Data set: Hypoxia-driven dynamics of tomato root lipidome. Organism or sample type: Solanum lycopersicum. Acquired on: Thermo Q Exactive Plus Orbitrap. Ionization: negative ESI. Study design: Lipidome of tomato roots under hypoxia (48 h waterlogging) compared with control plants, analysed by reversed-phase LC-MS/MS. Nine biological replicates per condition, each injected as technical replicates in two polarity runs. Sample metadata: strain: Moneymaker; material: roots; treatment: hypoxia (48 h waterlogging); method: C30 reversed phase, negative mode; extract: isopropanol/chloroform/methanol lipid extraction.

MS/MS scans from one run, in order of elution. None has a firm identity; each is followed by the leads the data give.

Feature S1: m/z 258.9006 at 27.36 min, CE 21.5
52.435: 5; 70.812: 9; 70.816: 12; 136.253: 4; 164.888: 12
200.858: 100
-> Reads as inorganic or metal-containing ion. A better scan would help confirm this. (p = 0.78)

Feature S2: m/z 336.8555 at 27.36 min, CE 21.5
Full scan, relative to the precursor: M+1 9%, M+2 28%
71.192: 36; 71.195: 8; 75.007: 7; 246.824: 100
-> Reads as inorganic or metal-containing ion. A better scan would help confirm this. (p = 0.78)

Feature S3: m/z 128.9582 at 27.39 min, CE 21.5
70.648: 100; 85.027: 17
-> Reads as inorganic or metal-containing ion. A better scan would help confirm this. (p = 0.78) The spectrum may be mixed.

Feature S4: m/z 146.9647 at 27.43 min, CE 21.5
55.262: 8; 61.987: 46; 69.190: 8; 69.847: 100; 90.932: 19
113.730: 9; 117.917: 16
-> Reads as inorganic or metal-containing ion. A better scan would help confirm this. (p = 0.78) The spectrum may be mixed.

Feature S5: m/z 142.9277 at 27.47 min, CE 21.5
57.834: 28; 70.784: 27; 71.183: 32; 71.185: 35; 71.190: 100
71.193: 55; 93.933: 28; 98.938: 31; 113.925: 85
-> Reads as inorganic or metal-containing ion. A better scan would help confirm this. (p = 0.78) The spectrum may be mixed.

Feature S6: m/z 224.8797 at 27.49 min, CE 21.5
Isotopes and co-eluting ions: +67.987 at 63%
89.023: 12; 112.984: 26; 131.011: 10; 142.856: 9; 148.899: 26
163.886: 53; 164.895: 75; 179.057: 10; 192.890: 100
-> Reads as inorganic or metal-containing ion. (p = 0.80)

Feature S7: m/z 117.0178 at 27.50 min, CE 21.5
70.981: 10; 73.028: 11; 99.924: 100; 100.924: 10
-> Reads as inorganic or metal-containing ion. A better scan would help confirm this. (p = 0.78) The spectrum may be mixed.

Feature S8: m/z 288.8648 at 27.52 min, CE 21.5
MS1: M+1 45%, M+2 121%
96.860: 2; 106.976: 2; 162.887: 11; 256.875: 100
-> Reads as inorganic or metal-containing ion. A better scan would help confirm this. (p = 0.78)

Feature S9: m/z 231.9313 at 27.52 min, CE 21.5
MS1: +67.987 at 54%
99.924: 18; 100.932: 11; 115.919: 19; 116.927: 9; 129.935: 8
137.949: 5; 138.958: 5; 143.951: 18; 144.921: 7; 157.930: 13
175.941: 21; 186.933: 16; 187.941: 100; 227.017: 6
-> Reads as inorganic or metal-containing ion. (p = 0.80)

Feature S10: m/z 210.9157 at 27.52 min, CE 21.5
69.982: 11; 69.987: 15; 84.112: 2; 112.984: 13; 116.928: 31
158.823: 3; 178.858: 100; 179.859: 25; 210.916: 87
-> Reads as inorganic or metal-containing ion. (p = 0.80) The spectrum may be mixed.

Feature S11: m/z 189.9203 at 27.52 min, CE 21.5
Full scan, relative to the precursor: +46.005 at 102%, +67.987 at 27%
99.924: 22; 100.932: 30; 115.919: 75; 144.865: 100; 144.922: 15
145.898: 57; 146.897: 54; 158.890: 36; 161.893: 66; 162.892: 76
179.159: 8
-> Reads as inorganic or metal-containing ion. (p = 0.80)

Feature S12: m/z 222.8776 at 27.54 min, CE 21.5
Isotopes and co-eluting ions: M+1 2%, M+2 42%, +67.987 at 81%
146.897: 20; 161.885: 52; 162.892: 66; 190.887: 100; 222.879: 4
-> Reads as inorganic or metal-containing ion. (p = 0.80)

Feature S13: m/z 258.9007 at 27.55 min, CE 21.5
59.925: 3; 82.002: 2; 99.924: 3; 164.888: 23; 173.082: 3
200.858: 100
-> Reads as inorganic or metal-containing ion. A better scan would help confirm this. (p = 0.78)

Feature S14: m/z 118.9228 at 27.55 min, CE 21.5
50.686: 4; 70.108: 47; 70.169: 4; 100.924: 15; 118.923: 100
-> Reads as inorganic or metal-containing ion. A better scan would help confirm this. (p = 0.78) The spectrum may be mixed.

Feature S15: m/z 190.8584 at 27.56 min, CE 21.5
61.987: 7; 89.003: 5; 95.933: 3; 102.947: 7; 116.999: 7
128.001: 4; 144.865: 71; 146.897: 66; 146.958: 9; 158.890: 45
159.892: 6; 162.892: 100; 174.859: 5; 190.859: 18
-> Reads as inorganic or metal-containing ion. (p = 0.80) The spectrum may be mixed.

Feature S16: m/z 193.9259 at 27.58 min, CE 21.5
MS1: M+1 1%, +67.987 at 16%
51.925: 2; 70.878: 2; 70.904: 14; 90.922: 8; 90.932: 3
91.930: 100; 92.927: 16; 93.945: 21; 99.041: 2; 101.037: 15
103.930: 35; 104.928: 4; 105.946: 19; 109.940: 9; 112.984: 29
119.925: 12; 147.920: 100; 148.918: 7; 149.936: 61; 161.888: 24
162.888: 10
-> Reads as inorganic or metal-containing ion. (p = 0.80)
